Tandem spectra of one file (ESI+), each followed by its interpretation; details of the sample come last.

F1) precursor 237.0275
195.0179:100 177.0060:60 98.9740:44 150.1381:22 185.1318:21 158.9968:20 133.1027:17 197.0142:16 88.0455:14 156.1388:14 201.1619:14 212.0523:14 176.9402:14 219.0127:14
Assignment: Likely metal adduct ion. A better scan would help confirm this. Confidence 0.79. RT = 0.9 min

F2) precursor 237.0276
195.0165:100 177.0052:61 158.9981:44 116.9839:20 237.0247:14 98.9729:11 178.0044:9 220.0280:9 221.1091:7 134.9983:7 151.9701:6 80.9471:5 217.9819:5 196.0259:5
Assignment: Likely metal adduct ion. Confidence 0.62. RT = 0.8 min

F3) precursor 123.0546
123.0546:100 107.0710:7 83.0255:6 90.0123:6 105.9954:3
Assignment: Ion formula probably C6H7N2O+. A better scan would help confirm this. RT = 0.9 min

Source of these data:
Mass spectrometer: maXis
Study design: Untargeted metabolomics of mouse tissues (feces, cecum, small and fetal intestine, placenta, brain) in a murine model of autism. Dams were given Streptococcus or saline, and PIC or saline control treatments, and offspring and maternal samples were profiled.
Run type: blank
Data set: CalTech murine model autism study
Accession: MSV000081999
